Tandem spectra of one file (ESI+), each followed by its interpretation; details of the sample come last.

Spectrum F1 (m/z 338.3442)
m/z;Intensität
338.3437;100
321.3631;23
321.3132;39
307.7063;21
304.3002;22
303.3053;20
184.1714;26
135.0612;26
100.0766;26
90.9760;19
Ion C22H44NO+, likely [M+H]+ of C22H43NO; structure open. Observed at 9.1 min.

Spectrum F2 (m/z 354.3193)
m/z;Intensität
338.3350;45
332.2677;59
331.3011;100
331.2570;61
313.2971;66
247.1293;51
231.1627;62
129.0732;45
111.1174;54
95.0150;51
Low-mass fragments fit 111.1174 C8H15+. Formula: undetermined. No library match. Observed at 7.7 min.

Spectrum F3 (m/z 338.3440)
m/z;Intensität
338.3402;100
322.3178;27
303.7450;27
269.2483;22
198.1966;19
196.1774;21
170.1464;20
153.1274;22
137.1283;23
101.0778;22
Best ion formula, uncertain: C22H44NO+. Some main peaks are unassigned, so the spectrum may be mixed. Observed at 7.8 min.

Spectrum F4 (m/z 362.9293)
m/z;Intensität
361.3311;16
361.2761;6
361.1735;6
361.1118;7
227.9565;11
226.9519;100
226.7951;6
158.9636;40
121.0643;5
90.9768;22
Reads as inorganic or metal-containing ion. Observed at 9.3 min.

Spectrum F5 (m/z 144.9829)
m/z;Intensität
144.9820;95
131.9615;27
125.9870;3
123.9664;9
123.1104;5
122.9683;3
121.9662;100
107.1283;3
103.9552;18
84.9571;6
Reads as inorganic or metal-containing ion. Observed at 7.9 min.

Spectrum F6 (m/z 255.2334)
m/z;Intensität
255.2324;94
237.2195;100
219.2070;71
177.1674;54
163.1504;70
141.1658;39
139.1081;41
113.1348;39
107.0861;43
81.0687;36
Ion formula C16H31O2+; adduct and structure open. Some main peaks are unassigned, so the spectrum may be mixed. Observed at 7.3 min.

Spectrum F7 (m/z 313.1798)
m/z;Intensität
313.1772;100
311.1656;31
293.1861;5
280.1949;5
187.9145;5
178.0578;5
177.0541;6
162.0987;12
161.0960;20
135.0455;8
Formula: undetermined. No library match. Observed at 7.4 min.

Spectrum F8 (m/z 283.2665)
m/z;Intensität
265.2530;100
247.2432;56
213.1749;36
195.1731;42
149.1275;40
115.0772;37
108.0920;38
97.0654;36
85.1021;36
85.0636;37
Ion formula C18H35O2+; adduct and structure open. Observed at 7.9 min.

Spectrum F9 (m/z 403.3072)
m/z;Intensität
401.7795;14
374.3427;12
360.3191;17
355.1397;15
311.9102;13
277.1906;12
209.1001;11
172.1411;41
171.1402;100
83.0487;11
Best ion formula, uncertain: C22H43O6+. Some main peaks are unassigned, so the spectrum may be mixed. Observed at 7.6 min.

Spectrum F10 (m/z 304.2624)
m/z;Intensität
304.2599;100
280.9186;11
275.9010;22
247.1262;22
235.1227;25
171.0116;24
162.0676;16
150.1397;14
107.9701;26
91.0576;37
Best ion formula, uncertain: C18H35NNaO+. This ion alone may not settle the call. Observed at 7.4 min.

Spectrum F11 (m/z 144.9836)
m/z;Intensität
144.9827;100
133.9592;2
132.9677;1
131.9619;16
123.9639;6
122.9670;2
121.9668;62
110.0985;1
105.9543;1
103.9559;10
Reads as inorganic or metal-containing ion. A better scan would help confirm this. Observed at 9.1 min.

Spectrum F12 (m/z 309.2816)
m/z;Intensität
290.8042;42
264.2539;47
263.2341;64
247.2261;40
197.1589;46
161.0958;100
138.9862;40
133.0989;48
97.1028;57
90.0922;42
Low-mass fragments fit 90.0922 C4H12NO+. Formula: undetermined. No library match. Observed at 7.4 min.

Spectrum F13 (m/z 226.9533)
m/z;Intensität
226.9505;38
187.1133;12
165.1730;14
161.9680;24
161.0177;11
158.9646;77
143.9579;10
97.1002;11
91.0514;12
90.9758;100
Reads as inorganic or metal-containing ion. Observed at 8.9 min.

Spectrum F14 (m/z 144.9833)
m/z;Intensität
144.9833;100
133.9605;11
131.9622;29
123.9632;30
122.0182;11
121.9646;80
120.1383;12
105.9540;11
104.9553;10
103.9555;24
Reads as inorganic or metal-containing ion. Observed at 7.4 min.

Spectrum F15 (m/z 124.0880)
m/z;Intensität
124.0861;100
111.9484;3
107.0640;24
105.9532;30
Ion C6H10N3+, likely [M+H]+ of C6H9N3; structure open. Observed at 9.2 min.

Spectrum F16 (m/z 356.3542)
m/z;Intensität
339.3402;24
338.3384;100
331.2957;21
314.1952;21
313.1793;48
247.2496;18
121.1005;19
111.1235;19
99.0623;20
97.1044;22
Best ion formula, uncertain: C22H46NO2+. Some main peaks are unassigned, so the spectrum may be mixed. Observed at 7.4 min.

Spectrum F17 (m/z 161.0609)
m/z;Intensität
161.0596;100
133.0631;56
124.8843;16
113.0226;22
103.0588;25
Ion formula C10H9O2+; adduct and structure open. A better scan would help confirm this. Observed at 7.4 min.

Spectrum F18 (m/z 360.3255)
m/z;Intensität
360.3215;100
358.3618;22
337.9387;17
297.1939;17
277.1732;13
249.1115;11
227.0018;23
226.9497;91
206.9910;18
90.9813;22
Best ion formula, uncertain: C22H43NNaO+. This ion alone may not settle the call. Some main peaks are unassigned, so the spectrum may be mixed. Observed at 8.6 min.

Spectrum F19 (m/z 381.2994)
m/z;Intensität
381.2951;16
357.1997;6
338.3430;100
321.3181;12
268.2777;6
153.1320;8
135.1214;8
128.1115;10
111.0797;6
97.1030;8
Best ion formula, uncertain: C21H42NaO4+. This ion alone may not settle the call. Some main peaks are unassigned, so the spectrum may be mixed. Observed at 8.0 min.

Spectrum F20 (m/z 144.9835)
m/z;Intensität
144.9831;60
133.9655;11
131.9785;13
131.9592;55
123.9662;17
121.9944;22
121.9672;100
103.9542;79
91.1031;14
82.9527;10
Reads as inorganic or metal-containing ion. Observed at 8.6 min.

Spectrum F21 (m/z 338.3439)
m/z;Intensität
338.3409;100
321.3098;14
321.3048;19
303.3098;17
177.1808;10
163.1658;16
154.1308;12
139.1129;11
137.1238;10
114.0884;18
Best ion formula, uncertain: C22H44NO+. Observed at 8.5 min.

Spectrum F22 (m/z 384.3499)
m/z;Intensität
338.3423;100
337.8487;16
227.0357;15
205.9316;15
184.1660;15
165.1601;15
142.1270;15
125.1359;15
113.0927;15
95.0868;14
Ion formula C23H46NO3+; adduct and structure open. Some main peaks are unassigned, so the spectrum may be mixed. Observed at 9.1 min.

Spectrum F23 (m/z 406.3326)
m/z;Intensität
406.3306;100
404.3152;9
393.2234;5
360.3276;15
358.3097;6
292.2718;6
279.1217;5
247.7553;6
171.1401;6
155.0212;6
Best ion formula, uncertain: C23H45NNaO3+. This ion alone may not settle the call. Observed at 7.6 min.

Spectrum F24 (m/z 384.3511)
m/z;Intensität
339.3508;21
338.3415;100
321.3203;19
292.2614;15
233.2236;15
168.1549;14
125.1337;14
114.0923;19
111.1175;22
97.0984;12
Ion formula C23H46NO3+; adduct and structure open. Observed at 8.4 min.

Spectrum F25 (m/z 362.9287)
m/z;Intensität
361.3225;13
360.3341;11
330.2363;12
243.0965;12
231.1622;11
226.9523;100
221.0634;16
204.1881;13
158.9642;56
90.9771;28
Reads as inorganic or metal-containing ion. A better scan would help confirm this. Observed at 8.8 min.

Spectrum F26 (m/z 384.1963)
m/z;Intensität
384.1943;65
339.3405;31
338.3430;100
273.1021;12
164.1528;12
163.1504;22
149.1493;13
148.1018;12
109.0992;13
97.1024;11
Ion formula C24H27NNaO2+; adduct and structure open. This ion alone may not settle the call. Some main peaks are unassigned, so the spectrum may be mixed. Observed at 7.4 min.

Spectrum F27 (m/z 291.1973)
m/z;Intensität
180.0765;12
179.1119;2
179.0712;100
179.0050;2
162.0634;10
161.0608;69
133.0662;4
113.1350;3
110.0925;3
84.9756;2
Tentatively Octinoxate, CCCCC(CC)COC(=O)C=Cc1ccc(OC)cc1 or a related isomer (C18H26O3, [M+H]+). A better scan would help confirm this. Observed at 7.3 min.
Ranked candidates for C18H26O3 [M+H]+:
  45% Octinoxate, CCCCC(CC)COC(=O)C=Cc1ccc(OC)cc1
  16% octyl 3-(4-methoxyphenyl)prop-2-enoate, CCCCCCCCOC(=O)C=Cc1ccc(OC)cc1
  5% 2-ethylhexyl (E)-3-[4-(hydroxymethyl)phenyl]prop-2-enoate, CCCCC(CC)COC(=O)C=Cc1ccc(CO)cc1
  34% other
Assigned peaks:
  179.0712 C10H11O3+

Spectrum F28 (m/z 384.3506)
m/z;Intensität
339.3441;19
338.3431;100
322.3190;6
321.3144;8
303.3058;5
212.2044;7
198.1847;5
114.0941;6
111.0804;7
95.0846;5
Ion C23H46NO3+, likely [M+H]+ of C23H45NO3; structure open. Observed at 7.8 min.
Assigned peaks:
  95.0846 C7H11+
  111.0804 C7H11O+
  198.1847 C12H24NO+
  303.3058 C22H39+ loss of CH7NO3
  321.3144 C22H41O+ loss of CH5NO2
  338.3431 C22H44NO+ loss of CH2O2

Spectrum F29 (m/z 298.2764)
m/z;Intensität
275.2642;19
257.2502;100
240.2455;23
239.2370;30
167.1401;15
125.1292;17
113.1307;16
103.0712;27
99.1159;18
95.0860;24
Best ion formula, uncertain: C18H36NO2+. Some main peaks are unassigned, so the spectrum may be mixed. Observed at 7.7 min.

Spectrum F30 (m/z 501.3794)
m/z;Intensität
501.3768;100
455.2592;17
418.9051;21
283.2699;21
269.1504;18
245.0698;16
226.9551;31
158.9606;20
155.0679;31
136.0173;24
Best ion formula, uncertain: C26H54NaO7+. This ion alone may not settle the call. Observed at 7.5 min.

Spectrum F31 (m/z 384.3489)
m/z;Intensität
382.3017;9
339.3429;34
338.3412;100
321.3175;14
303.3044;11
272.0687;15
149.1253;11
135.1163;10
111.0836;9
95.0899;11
Best ion formula, uncertain: C23H46NO3+. Observed at 7.4 min.
Assigned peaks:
  135.1163 C10H15+
  303.3044 C22H39+ loss of CH7NO3
  338.3412 C22H44NO+ loss of CH2O2

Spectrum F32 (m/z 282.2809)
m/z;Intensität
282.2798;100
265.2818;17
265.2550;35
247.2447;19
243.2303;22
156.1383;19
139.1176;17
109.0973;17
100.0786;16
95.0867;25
Ion formula C18H36NO+; adduct and structure open. Some main peaks are unassigned, so the spectrum may be mixed. Observed at 7.3 min.

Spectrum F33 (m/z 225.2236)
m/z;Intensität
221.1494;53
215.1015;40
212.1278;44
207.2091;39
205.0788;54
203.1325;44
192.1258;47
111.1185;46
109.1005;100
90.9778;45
Best ion formula, uncertain: C15H29O+. Some main peaks are unassigned, so the spectrum may be mixed. Observed at 7.4 min.

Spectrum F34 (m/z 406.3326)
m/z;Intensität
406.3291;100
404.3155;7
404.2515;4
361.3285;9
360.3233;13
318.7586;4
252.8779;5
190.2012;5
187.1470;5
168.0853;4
Ion formula C23H45NNaO3+; adduct and structure open. This ion alone may not settle the call. Observed at 8.4 min.

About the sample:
Species: Homo sapiens
MS platform: maXis
Method: C18 reverse phase, ESI positive, maXis
Extract: ethanol-water (1:1)
Material: hand skin swab
Clinical group: healthy
Study: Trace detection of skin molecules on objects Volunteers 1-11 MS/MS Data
